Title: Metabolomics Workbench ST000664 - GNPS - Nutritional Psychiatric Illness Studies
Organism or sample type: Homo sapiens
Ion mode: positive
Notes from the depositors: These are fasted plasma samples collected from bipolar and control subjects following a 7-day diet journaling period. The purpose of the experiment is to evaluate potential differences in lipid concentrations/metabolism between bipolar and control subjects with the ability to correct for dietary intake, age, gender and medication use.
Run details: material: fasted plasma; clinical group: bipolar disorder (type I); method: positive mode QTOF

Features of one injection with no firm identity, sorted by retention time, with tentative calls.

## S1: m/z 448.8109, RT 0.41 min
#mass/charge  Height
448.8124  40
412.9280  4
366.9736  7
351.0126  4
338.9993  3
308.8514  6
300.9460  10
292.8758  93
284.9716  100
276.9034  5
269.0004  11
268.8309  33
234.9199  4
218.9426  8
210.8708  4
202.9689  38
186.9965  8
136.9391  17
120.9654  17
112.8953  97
Likely inorganic or metal-containing ion. Confidence 0.80.

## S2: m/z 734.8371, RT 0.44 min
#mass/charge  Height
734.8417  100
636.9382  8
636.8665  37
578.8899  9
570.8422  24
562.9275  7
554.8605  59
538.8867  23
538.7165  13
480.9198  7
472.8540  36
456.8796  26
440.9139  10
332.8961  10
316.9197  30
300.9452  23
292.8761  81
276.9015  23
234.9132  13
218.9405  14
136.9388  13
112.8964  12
Tentative formulas, best first: C19H10BrCl2N2O20+ 0.12. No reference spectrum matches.

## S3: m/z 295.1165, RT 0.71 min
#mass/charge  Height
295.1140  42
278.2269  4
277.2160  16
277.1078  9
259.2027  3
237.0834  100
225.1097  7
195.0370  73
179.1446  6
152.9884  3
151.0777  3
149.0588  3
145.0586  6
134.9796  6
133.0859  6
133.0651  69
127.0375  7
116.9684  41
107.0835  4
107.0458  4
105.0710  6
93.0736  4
Mass differences fit C6H10O5 to 133.0651. By mass alone: 105.0710 C8H9+. Formula: undetermined. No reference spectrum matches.

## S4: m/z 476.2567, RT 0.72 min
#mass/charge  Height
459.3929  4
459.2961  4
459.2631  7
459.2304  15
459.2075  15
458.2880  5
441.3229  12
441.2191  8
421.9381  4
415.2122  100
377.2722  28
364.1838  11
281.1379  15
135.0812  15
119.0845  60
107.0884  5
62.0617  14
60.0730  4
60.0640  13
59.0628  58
Mass differences fit NH3 to 459.2304. By mass alone: 135.0812 C9H11O+. Formula: undetermined. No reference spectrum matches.

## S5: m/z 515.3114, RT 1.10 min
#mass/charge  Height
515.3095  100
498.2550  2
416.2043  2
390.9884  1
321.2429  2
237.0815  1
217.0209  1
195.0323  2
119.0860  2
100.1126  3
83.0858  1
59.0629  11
By mass alone: 119.0860 C9H11+, 100.1126 C6H14N+, 83.0858 C6H11+. Formula: undetermined. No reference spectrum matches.

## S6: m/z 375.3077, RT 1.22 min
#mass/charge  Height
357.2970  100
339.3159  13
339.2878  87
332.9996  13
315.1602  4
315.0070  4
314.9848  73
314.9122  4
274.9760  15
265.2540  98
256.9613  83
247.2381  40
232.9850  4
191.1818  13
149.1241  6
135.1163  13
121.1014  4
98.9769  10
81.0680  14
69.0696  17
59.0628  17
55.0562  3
Best ion formula, uncertain: C21H43O5+. Another ion of the same compound would help confirm this.

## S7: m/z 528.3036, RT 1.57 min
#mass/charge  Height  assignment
528.3074  100  C27H47NO7P+ precursor
511.3917  2
510.2904  14
387.2890  32  C25H39O3+ (loss of C2H8NO4P)
356.3004  1
313.2471  5
279.2280  3
216.0630  3  C5H15NO6P+
161.1338  1
147.1098  3
81.0693  1  C6H9+
59.0635  4
Probably LPE 22:5, C27H46NO7P, as [M+H]+. A better scan would help confirm this. Confidence 0.76.

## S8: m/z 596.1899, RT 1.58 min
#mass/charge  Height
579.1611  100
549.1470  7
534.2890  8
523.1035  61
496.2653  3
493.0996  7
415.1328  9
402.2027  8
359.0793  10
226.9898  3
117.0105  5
Tentative formulas, best first: C26H31FN3O12+ 0.22. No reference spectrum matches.
